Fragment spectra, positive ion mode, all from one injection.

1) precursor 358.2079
strong (>30%): 103.0373 341.1800 [C15H25N4O5+]
medium (5-30%): 89.0591 [C4H9O2+] 121.0872 [C5H13O3+] 133.0922 173.0950 [C12H13O+] 219.1230 [C10H19O5+] 341.1311 342.1823 358.2095 [C15H28N5O5+ (precursor)]
Annotation: Ion formula probably C15H28N5O5+. RT 2.2 min.
Possible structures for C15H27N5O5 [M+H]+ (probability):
CC(C)=CCN(CC1CCOC1)C(=N[N+](=O)[O-])N(C)CC(N)C(=O)O (0.14)
other (0.86)

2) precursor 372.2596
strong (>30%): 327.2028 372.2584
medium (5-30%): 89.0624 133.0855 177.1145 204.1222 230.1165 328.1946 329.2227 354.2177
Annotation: Losses from the precursor: C2H7N to 327.2028. RT 2.3 min.

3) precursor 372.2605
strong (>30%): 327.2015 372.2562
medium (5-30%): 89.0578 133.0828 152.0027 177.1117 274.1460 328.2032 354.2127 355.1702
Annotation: Losses from the precursor: C2H7N to 327.2015. Fragments with one fitting formula: 89.0578 C4H9O2+. RT 2.3 min.

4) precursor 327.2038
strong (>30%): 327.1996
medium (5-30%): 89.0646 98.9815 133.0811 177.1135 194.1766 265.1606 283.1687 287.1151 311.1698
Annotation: Ion formula probably C14H31O8+. A better scan would help confirm this. RT 2.3 min.

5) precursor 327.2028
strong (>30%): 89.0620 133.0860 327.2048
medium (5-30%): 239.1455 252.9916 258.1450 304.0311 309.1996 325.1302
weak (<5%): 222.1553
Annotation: [M+H]+ of C14H30O8; best candidate, uncertain: heptaethylene glycol, OCCOCCOCCOCCOCCOCCOCCO. RT 2.3 min.

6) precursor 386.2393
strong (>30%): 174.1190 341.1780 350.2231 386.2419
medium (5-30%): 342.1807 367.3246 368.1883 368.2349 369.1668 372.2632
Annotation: Ion formula probably C20H33N3NaO3+. A better scan would help confirm this. RT 2.3 min.

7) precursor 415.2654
strong (>30%): 204.1231 [C9H18NO4+] 205.2033 220.0691 262.1626 310.9104 350.2207 [C16H32NO7+] 368.2302 [C16H34NO8+] 398.2355 [C17H36NO9+] 399.2413
medium (5-30%): 248.1505
Annotation: Ion formula probably C17H39N2O9+. Another ion of the same compound would help confirm this. RT 2.3 min.

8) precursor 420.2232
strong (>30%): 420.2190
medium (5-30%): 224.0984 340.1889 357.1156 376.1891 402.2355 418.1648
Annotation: Ion formula probably C17H35NNaO9+. Another ion of the same compound would help confirm this. RT 2.3 min.

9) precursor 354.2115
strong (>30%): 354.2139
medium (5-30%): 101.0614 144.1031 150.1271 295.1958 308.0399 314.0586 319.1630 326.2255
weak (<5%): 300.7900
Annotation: Ion formula probably C15H32NO8+. A better scan would help confirm this. RT 2.4 min.

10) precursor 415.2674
strong (>30%): 160.0950 [C7H14NO3+] 204.1284 248.1497 398.2369 [C17H36NO9+] 399.2421
medium (5-30%): 205.1273 336.2048 [C15H30NO7+] 368.2263 [C16H34NO8+] 370.2400 [C16H36NO8+] 380.2301 [C17H34NO8+]
Annotation: Ion formula probably C17H39N2O9+. RT 2.4 min.
Possible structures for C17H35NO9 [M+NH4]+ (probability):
O=CNCCOCCOCCOCCOCCOCCOCCOCCO (in silico) (0.06)
O=CN(CCOCCOCCOCCO)CCOCCOCCOCCO (in silico) (0.06)
other (0.88)

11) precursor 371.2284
strong (>30%): 89.0587 [C4H9O2+] 133.0844 [C6H13O3+] 371.2272
medium (5-30%): 117.0668 147.0612 177.1103 [C8H17O4+] 300.8947 314.2527 327.2003 [C14H31O8+] 369.2251
Annotation: Composition C16H35O9+; not identified further. A better scan would help confirm this. RT 2.4 min.

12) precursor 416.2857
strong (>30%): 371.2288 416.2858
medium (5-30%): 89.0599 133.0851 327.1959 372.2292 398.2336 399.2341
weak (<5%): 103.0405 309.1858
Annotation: Losses from the precursor: C2H7N to 371.2288. Fragments with one fitting formula: 89.0599 C4H9O2+. RT 2.4 min.

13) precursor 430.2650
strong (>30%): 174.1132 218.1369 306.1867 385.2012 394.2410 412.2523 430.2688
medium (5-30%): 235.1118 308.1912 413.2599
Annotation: Losses from the precursor: H2O to 412.2523, 2 H2O to 394.2410. RT 2.5 min.

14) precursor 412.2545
strong (>30%): 218.1379 [C10H20NO4+] 262.1656 [C12H24NO5+] 306.1893 [C14H28NO6+] 398.2366 [C17H36NO9+] 412.2522 [C18H38NO9+ (precursor)]
medium (5-30%): 174.0982 263.1642 [C16H23O3+] 350.2180 [C16H32NO7+] 370.2473 [C16H36NO8+] 394.2260
Annotation: Ion formula probably C18H38NO9+. Another ion of the same compound would help confirm this. RT 2.5 min.

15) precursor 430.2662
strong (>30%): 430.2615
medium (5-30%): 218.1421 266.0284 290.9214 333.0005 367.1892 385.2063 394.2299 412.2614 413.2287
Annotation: Losses from the precursor: C2H7N to 385.2063. RT 2.5 min.

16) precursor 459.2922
strong (>30%): 442.2656 [C19H40NO10+]
medium (5-30%): 160.0969 [C7H14NO3+] 204.1221 [C9H18NO4+] 248.1500 [C11H22NO5+] 292.1761 336.2050 414.2729 [C18H40NO9+] 424.2517 [C19H38NO9+] 443.2674
weak (<5%): 249.1519
Annotation: Ion formula probably C19H43N2O10+. Another ion of the same compound would help confirm this. RT 2.5 min.

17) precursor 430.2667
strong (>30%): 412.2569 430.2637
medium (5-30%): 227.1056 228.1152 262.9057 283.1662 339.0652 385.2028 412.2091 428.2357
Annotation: Candidate ion formulas, none certain: C24H36N3O4+ (score 0.17, explains 54%). Losses from the precursor: H2O to 412.2569. RT 2.5 min.

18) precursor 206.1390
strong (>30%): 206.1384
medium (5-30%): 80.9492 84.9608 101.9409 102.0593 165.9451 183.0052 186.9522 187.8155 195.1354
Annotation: Composition C9H20NO4+; not identified further. A better scan would help confirm this. RT 2.5 min.

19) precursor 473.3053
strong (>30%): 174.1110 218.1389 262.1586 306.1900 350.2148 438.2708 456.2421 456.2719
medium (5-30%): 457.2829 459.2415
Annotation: Ion formula probably C20H45N2O10+. Another ion of the same compound would help confirm this. RT 2.5 min.

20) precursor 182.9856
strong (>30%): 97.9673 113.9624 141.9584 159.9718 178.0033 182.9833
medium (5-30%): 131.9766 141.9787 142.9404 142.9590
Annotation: Likely inorganic or metal-containing ion. RT 2.6 min.

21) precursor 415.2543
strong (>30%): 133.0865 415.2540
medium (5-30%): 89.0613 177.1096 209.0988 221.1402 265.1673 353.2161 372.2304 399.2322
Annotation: [M+H]+ of C18H38O10; best candidate, uncertain: Nonaethylene glycol, OCCOCCOCCOCCOCCOCCOCCOCCOCCO. RT 2.6 min.

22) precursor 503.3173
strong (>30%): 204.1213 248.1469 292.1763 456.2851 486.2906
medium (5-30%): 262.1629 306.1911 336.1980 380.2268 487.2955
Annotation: Candidate ion formulas, none certain: C27H43N4O5+ (score 0.11, explains 95%). Losses from the precursor: NH3 to 486.2906. RT 2.6 min.

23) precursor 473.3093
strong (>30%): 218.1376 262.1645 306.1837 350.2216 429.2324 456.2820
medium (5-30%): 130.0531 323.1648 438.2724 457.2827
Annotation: Ion formula probably C20H45N2O10+. Another ion of the same compound would help confirm this. RT 2.6 min.

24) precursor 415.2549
strong (>30%): 133.0861 [C6H13O3+ (*CCOCCOCCO)] 415.2547 [C18H39O10+ (precursor)]
medium (5-30%): 87.0464 89.0594 [C4H9O2+ (*CCOCCO)] 103.0412 134.0889 177.1132 [C8H17O4+ (*CCOCCOCCOCCO)] 221.1405 [C10H21O5+ (*CCOCCOCCOCCOCCO)] 284.1682 371.2227 [C16H35O9+]
Annotation: [M+H]+ of C18H38O10, probably Nonaethylene glycol, OCCOCCOCCOCCOCCOCCOCCOCCOCCO. Likely class: Organooxygen compounds. RT 2.6 min.
Possible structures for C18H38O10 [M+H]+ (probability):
Nonaethylene glycol, OCCOCCOCCOCCOCCOCCOCCOCCOCCO (0.81)
other (0.19)

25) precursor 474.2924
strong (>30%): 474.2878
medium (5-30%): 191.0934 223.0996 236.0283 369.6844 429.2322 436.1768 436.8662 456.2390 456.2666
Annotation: Losses from the precursor: C2H7N to 429.2322. RT 2.6 min.

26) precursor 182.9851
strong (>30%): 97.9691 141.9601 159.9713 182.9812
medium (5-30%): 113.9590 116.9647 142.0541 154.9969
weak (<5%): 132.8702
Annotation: Likely inorganic or metal-containing ion. RT 2.7 min.

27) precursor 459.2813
strong (>30%): 133.0848 [C6H13O3+ (*CCOCCOCCO)] 177.1128 [C8H17O4+ (*CCOCCOCCOCCO)] 459.2805 [C20H43O11+ (precursor)]
medium (5-30%): 89.0596 [C4H9O2+ (*CCOCCO)] 103.0360 134.0856 221.1374 [C10H21O5+ (*CCOCCOCCOCCOCCO)] 265.1632 [C12H25O6+ (*CCOCCOCCOCCOCCOCCO)] 353.2346 443.2929
Annotation: [M+H]+ of C20H42O11, probably decaethylene glycol, OCCOCCOCCOCCOCCOCCOCCOCCOCCOCCO. Likely class: Organooxygen compounds. A better scan would help confirm this. RT 2.7 min.
Possible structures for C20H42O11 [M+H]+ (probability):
decaethylene glycol, OCCOCCOCCOCCOCCOCCOCCOCCOCCOCCO (0.78)
other (0.22)

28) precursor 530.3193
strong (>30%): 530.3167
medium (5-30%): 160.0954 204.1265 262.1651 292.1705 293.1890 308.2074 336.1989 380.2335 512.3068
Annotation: Candidate ion formulas, none certain: C29H44N3O6+ (score 0.18, explains 88%). Losses from the precursor: H2O to 512.3068. RT 2.7 min.

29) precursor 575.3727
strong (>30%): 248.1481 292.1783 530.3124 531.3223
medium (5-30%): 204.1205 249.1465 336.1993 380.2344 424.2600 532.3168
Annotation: Losses from the precursor: C2H7N to 530.3124. RT 2.7 min.

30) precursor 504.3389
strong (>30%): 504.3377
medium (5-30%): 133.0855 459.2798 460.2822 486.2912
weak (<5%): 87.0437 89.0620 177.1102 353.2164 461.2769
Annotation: Losses from the precursor: C2H7N to 459.2798. Fragments with one fitting formula: 87.0437 C4H7O2+. RT 2.7 min.

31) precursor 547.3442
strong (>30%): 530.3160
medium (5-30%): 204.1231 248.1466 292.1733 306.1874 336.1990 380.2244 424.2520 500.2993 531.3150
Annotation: Losses from the precursor: NH3 to 530.3160. RT 2.7 min.

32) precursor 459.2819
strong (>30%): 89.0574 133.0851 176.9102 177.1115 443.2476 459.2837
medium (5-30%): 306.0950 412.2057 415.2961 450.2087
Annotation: Composition C20H43O11+; not identified further. A better scan would help confirm this. RT 2.7 min.

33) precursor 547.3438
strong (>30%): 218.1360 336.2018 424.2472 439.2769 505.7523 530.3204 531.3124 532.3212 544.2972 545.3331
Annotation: Losses from the precursor: NH3 to 530.3204. RT 2.8 min.

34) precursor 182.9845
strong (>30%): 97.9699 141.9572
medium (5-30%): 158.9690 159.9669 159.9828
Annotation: Likely inorganic or metal-containing ion. A better scan would help confirm this. RT 2.8 min.

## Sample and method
Organism or sample type: Homo sapiens
MS platform: maXis
Preparation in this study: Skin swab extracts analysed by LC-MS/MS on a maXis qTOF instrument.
Material: skin swab extract
Study: skin swabs
Keywords: skin swabs, lesions
